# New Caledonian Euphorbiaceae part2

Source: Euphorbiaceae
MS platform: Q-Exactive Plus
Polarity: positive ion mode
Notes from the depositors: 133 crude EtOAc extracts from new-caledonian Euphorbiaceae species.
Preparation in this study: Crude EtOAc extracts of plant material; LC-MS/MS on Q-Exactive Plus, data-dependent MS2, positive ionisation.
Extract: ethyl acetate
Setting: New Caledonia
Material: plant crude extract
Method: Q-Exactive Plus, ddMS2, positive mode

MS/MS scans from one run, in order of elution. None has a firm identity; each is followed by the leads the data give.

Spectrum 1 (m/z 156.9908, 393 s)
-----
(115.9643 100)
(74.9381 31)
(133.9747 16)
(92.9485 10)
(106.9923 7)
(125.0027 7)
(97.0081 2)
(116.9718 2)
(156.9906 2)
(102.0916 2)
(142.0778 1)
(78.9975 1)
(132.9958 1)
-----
Reads as inorganic or metal-containing ion.

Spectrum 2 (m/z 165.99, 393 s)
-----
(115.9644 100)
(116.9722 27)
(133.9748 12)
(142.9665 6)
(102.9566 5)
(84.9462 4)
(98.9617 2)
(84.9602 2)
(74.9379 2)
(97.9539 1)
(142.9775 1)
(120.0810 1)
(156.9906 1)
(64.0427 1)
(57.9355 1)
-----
Reads as inorganic or metal-containing ion.

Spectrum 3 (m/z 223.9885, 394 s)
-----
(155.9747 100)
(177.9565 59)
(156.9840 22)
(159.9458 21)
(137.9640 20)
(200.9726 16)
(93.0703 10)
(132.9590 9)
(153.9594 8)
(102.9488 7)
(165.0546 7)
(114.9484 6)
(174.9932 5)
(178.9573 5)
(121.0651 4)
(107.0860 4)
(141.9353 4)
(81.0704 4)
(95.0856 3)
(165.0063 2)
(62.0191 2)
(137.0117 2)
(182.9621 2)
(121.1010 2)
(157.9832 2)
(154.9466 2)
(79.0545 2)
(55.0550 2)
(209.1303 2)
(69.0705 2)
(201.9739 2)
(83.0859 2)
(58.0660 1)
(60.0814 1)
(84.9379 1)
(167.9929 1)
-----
Reads as inorganic or metal-containing ion.

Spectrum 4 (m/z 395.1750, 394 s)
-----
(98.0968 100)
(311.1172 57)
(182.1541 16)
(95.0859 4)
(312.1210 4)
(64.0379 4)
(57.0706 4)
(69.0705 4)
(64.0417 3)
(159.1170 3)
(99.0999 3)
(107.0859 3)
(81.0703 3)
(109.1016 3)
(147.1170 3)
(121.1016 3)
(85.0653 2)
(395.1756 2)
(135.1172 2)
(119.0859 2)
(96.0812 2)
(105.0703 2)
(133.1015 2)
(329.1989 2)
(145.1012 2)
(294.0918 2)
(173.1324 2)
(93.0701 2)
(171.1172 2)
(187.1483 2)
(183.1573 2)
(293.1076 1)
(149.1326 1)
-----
Fragments with one fitting formula: 98.0968 C6H12N+.

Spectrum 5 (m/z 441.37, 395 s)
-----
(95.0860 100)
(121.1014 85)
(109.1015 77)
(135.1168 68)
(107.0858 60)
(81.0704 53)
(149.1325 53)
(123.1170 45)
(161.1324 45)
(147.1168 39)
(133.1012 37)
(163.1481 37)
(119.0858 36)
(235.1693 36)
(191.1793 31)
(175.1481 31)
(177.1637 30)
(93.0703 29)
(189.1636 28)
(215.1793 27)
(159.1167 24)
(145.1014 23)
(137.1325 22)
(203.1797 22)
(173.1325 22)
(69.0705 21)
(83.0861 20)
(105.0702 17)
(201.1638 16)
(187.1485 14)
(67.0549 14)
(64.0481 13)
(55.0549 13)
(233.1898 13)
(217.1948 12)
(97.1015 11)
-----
Fragments with one fitting formula: 173.1325 C13H17+, 163.1481 C12H19+, 161.1324 C12H17+, 159.1167 C12H15+, 149.1325 C11H17+, 147.1168 C11H15+, 145.1014 C11H13+, 137.1325 C10H17+, 135.1168 C10H15+, 133.1012 C10H13+, 123.1170 C9H15+, 119.0858 C9H11+, 109.1015 C8H13+, 107.0858 C8H11+, 105.0702 C8H9+, 97.1015 C7H13+, 95.0860 C7H11+, 93.0703 C7H9+, 83.0861 C6H11+, 81.0704 C6H9+, 69.0705 C5H9+, 67.0549 C5H7+.

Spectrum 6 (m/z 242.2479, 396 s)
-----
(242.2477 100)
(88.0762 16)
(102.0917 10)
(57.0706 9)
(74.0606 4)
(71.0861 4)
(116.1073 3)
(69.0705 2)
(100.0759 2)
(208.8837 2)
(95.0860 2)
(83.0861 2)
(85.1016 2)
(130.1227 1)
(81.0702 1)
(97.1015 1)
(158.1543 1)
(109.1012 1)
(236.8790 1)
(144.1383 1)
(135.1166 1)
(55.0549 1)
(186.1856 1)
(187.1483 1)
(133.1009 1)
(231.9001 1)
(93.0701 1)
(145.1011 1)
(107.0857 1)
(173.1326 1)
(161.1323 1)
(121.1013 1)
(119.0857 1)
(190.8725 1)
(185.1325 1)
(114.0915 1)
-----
Fragments with one fitting formula: 158.1543 C9H20NO+, 144.1383 C8H18NO+, 130.1227 C7H16NO+, 116.1073 C6H14NO+, 102.0917 C5H12NO+, 100.0759 C5H10NO+, 97.1015 C7H13+, 88.0762 C4H10NO+, 85.1016 C6H13+, 83.0861 C6H11+, 74.0606 C3H8NO+, 71.0861 C5H11+, 69.0705 C5H9+.

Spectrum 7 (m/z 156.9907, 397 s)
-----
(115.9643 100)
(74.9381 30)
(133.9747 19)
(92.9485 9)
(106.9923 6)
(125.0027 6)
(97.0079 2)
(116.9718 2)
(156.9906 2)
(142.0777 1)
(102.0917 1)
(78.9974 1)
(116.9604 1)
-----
Reads as inorganic or metal-containing ion.

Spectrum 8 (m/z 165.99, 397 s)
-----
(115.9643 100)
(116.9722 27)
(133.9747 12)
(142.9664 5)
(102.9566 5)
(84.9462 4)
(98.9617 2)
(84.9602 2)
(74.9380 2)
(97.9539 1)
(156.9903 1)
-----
Reads as inorganic or metal-containing ion.

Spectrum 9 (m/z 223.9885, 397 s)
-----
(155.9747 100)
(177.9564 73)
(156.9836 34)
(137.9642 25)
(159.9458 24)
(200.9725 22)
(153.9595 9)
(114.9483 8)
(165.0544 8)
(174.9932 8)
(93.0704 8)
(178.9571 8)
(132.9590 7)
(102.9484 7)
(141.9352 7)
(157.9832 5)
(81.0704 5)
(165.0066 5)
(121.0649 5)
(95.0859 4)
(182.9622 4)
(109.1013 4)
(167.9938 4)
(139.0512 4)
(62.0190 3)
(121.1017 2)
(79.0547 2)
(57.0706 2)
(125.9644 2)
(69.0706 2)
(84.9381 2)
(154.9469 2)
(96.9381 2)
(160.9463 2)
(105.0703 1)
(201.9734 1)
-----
Reads as inorganic or metal-containing ion.

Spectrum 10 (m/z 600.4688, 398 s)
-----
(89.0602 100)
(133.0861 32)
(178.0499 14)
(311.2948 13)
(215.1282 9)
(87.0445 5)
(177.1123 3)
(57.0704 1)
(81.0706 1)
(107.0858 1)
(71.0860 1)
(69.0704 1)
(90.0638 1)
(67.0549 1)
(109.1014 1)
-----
Fragments with one fitting formula: 133.0861 C6H13O3+, 89.0602 C4H9O2+, 87.0445 C4H7O2+. Commonly read as 133.0861 (polyethylene glycol unit), 89.0602 (polyethylene glycol unit), though other structures fit.

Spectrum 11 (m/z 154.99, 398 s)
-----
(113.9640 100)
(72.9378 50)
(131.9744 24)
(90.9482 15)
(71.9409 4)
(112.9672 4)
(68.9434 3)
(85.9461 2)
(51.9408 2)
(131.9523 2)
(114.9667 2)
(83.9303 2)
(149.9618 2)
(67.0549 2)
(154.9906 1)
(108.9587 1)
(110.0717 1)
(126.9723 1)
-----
Reads as inorganic or metal-containing ion.

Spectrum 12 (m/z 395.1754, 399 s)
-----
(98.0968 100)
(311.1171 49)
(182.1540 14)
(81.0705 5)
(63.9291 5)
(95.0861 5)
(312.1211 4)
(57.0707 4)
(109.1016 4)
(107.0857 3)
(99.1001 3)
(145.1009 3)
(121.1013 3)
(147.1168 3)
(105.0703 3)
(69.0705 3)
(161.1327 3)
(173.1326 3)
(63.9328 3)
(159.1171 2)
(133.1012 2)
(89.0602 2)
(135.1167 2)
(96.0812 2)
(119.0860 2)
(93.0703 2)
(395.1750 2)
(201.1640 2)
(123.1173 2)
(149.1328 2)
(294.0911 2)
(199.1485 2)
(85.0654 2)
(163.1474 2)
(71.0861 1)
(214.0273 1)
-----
Fragments with one fitting formula: 98.0968 C6H12N+, 95.0861 C7H11+, 81.0705 C6H9+.

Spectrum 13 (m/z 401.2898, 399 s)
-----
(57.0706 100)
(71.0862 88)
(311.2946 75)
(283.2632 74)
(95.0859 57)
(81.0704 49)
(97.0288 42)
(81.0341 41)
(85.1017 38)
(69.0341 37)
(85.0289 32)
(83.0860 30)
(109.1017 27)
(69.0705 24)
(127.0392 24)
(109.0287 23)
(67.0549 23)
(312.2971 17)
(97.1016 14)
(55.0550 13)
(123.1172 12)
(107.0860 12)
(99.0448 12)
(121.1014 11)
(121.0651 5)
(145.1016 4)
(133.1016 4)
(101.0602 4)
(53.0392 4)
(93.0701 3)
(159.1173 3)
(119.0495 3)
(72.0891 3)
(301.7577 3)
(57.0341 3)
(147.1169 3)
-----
Fragments with one fitting formula: 127.0392 C6H7O3+, 123.1172 C9H15+, 109.1017 C8H13+, 109.0287 C6H5O2+, 107.0860 C8H11+, 97.1016 C7H13+, 97.0288 C5H5O2+, 95.0859 C7H11+, 85.1017 C6H13+, 85.0289 C4H5O2+, 83.0860 C6H11+, 81.0704 C6H9+, 81.0341 C5H5O+, 71.0862 C5H11+, 69.0705 C5H9+, 69.0341 C4H5O+, 67.0549 C5H7+.

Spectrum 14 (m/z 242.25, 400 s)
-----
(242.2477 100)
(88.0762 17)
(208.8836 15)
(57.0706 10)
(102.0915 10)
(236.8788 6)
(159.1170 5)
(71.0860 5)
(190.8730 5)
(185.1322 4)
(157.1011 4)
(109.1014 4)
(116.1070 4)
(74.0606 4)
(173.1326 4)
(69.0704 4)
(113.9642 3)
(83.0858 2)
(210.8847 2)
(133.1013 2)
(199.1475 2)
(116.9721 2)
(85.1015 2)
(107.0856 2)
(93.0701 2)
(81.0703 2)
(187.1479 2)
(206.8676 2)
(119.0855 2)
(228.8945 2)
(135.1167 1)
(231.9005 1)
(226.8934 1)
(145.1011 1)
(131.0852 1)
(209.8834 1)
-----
Fragments with one fitting formula: 88.0762 C4H10NO+, 85.1015 C6H13+, 83.0858 C6H11+, 74.0606 C3H8NO+, 71.0860 C5H11+, 69.0704 C5H9+.

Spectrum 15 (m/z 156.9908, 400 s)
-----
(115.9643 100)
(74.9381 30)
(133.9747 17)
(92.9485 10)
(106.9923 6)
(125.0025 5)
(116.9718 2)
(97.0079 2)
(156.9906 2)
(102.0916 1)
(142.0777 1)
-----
Reads as inorganic or metal-containing ion.

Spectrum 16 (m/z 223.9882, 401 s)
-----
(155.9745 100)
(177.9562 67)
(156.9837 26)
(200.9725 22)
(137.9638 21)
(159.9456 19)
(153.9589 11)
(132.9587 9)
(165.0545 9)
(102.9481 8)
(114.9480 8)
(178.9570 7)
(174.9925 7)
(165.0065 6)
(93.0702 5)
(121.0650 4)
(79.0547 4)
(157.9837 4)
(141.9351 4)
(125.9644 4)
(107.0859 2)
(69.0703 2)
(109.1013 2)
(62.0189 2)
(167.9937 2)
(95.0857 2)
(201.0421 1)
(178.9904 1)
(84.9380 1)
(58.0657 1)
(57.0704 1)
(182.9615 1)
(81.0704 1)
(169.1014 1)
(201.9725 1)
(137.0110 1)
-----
Reads as inorganic or metal-containing ion.
